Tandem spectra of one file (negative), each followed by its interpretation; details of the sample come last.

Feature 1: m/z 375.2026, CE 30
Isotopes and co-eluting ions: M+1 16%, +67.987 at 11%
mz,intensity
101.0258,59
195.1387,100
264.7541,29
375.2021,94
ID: The ion is C18H31O8-. This scan alone may not settle the call. Retention time: 259 s.
Structure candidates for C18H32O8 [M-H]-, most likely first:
  11% O=C(O)CCCCCCCC=CCCOC1OC(CO)C(O)C(O)C1O
  89% other
Annotated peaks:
  195.1387: C12H19O2- loss of C6H12O6
  375.2021: C18H31O8- precursor

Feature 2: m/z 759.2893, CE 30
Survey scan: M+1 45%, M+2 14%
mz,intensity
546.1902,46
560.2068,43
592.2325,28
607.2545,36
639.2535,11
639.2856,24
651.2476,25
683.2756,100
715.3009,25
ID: Tentative formulas, best first: C39H43N4O12- (100% of fragment height). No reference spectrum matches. Retention time: 260 s.

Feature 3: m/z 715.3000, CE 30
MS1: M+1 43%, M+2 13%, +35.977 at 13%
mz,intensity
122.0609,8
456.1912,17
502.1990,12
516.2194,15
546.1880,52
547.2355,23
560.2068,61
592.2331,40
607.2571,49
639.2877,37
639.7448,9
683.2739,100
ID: Losses from the precursor: CH4O to 683.2739. Fragments with one fitting formula: 122.0609 C7H8NO-. No formula scored well. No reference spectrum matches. Retention time: 261 s.

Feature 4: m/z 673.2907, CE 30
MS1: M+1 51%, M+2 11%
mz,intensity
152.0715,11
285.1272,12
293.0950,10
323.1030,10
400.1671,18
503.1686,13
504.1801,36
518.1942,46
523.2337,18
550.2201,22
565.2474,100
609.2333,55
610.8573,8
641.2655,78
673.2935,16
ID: Likely formula C36H42N4O9 ([M-H]-, ion C36H41N4O9-). Retention time: 261 s.
Annotated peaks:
  152.0715: C8H10NO2-
  293.0950: C20H11N3-•
  323.1030: C18H15N2O4-
  400.1671: C24H22N3O3-
  504.1801: C29H28O8-•
  550.2201: C29H32N3O8- loss of C7H9NO
  609.2333: C34H33N4O7- loss of C2H8O2
  673.2935: C36H41N4O9- precursor

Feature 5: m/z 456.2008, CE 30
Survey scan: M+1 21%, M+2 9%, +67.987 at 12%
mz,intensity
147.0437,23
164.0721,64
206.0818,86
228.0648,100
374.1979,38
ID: Likely formula C23H33NO7 ([M+Na-2H]-, ion C23H31NNaO7-). Another ion of the same compound would help confirm this. Retention time: 262 s.
Annotated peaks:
  164.0721: C9H10NO2-
  206.0818: C11H12NO3-
  228.0648: C11H11NNaO3-
  374.1979: C21H28NO5- loss of C2H3NaO2

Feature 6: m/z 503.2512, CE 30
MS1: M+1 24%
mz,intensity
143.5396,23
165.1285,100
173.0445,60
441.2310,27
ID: Tentative composition C24H39O11-. This scan alone may not settle the call. Retention time: 263 s.
Annotated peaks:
  165.1285: C11H17O-
  173.0445: C7H9O5-

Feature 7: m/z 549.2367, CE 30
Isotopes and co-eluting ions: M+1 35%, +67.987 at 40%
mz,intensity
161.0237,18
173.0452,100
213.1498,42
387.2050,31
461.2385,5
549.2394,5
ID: Likely formula C28H38O11 ([M-H]-, ion C28H37O11-). Retention time: 266 s.
Annotated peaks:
  161.0237: C9H5O3-
  173.0452: C7H9O5-
  213.1498: C12H21O3-
  549.2394: C28H37O11- precursor

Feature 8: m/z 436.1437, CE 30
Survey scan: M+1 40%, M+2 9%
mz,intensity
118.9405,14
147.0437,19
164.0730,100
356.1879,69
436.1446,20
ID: Tentative composition C19H27NNaO7S-. Another ion of the same compound would help confirm this. Retention time: 267 s.

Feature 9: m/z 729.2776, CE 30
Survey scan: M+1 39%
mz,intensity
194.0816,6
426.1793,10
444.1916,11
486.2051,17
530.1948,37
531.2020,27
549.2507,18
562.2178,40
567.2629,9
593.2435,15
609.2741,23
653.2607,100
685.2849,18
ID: Likely formula C38H42N4O11 ([M-H]-, ion C38H41N4O11-). Retention time: 267 s.
Structure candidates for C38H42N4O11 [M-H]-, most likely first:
  17% C=CC1=C(C)C(Cc2[nH]c(C3c4[nH]c(Cc5[nH]c(C=O)c(C)c5CCOC(=O)CC(=O)O)c(C)c4C(=O)C3C(=O)OC)c(CCC(=O)O)c2C)NC1=O (in silico)
  83% other
Annotated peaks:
  194.0816: C10H12NO3-
  426.1793: C23H26N2O6-•
  444.1916: C26H26N3O4-
  562.2178: C30H32N3O8- loss of C8H9NO3
  609.2741: C35H37N4O6- loss of C3H4O5
  653.2607: C36H37N4O8- loss of C2H4O3
  685.2849: C37H41N4O9- loss of CO2

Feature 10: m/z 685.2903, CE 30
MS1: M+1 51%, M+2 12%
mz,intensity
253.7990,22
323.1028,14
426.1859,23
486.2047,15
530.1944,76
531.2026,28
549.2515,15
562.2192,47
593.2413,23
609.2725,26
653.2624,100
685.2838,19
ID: Likely formula C37H42N4O9 ([M-H]-, ion C37H41N4O9-). Retention time: 268 s.
Structure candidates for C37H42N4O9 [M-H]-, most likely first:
  20% C=CC1=C(C)C(Cc2[nH]c(C3c4[nH]c(Cc5[nH]c(C=O)c(C)c5CCOC(C)=O)c(C)c4C(=O)C3C(=O)OC)c(CCC(=O)O)c2C)NC1=O (in silico)
  80% other
Annotated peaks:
  323.1028: C18H15N2O4-
  531.2026: C31H31O8- loss of C6H10N4O
  549.2515: C33H33N4O4- loss of C4H8O5
  562.2192: C30H32N3O8- loss of C7H9NO
  593.2413: C34H33N4O6- loss of C3H8O3
  609.2725: C35H37N4O6- loss of C2H4O3
  653.2624: C36H37N4O8- loss of CH4O
  685.2838: C37H41N4O9- precursor

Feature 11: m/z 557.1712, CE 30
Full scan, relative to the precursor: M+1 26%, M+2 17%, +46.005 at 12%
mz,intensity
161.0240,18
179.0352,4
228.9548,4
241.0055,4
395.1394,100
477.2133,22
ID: Tentative composition C25H33O12S-. Another ion of the same compound would help confirm this. Retention time: 268 s.
Annotated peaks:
  161.0240: C9H5O3-
  395.1394: C16H27O9S- loss of C9H6O3
  477.2133: C25H33O9- loss of SO3

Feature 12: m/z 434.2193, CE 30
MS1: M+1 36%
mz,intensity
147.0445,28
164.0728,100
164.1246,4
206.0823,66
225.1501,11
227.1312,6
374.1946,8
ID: Likely formula C23H33NO7 ([M-H]-, ion C23H32NO7-). Class: Carboxylic acids and derivatives. Retention time: 269 s.
Annotated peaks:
  147.0445: C9H7O2-
  206.0823: C11H12NO3-
  225.1501: C13H21O3-

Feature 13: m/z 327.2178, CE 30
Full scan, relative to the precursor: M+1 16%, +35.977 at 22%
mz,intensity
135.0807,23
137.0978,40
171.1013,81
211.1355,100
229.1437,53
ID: The ion is C18H31O5-. This scan alone may not settle the call. Retention time: 269 s.

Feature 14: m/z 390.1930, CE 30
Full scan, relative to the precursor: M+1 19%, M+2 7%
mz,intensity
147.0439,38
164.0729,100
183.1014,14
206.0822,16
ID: Tentative composition C21H28NO6-. This scan alone may not settle the call. Retention time: 269 s.

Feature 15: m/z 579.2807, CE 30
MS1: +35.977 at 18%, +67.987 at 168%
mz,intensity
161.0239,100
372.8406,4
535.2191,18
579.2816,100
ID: Tentative composition C30H43O11-. Retention time: 271 s.
Annotated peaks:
  161.0239: C9H5O3-
  535.2191: C27H35O11- loss of C3H8
  579.2816: C30H43O11- precursor

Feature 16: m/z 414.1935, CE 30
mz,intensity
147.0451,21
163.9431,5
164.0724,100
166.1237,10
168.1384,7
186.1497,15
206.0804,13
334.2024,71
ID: Tentative composition C23H28NO6-. The spectrum may be mixed. Retention time: 271 s.
Annotated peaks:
  147.0451: C9H7O2-
  164.0724: C9H10NO2-
  166.1237: C10H16NO-
  168.1384: C10H18NO-
  186.1497: C10H20NO2-

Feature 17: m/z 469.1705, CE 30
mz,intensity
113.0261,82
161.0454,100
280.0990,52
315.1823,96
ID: Tentative composition C17H29N2O13-. This scan alone may not settle the call. Retention time: 272 s.
Structure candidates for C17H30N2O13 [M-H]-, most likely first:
  34% O-(3-O-galactosyl-N-acetyl-galactosaminyl)-serine, CC(=O)NC1C(OCC(N)C(=O)O)OC(CO)C(O)C1OC1OC(CO)C(O)C(O)C1O
  66% other
Annotated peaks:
  161.0454: C6H9O5-
  315.1823: C16H27O6- loss of CH2N2O7

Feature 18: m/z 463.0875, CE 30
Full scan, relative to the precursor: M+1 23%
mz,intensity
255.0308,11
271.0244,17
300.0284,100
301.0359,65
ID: Likely Hyperoside, O=c1c(OC2OC(CO)C(O)C(O)C2O)c(-c2ccc(O)c(O)c2)oc2cc(O)cc(O)c12 or a close isomer (C21H20O12, [M-H]-). Retention time: 272 s.
Structure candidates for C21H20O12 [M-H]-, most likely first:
  28% Hyperoside, O=c1c(OC2OC(CO)C(O)C(O)C2O)c(-c2ccc(O)c(O)c2)oc2cc(O)cc(O)c12
  9% Isoquercitroside, O=c1c(OC2OC(C(O)CO)C(O)C2O)c(-c2ccc(O)c(O)c2)oc2cc(O)cc(O)c12
  63% other
Annotated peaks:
  300.0284: C15H8O7-•
  301.0359: C15H9O7- loss of C6H10O5

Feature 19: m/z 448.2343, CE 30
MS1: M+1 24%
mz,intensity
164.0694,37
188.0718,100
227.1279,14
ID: Tentative composition C24H34NO7-. Retention time: 273 s.
Annotated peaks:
  188.0718: C11H10NO2-
  227.1279: C12H19O4-

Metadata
Organism or sample type: Ipomoea batatas
MS platform: Shimadzu LCMS-9030
Method: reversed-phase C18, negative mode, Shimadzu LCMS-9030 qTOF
Extract: 80% methanol
Material: leaves
Strain: Blesbok
This injection: chromatography: Reversed phase; Shim pack Velox C18 (100 x 2.1 mm, 2.7 um); sample source: leaves Biological Replication
Dataset: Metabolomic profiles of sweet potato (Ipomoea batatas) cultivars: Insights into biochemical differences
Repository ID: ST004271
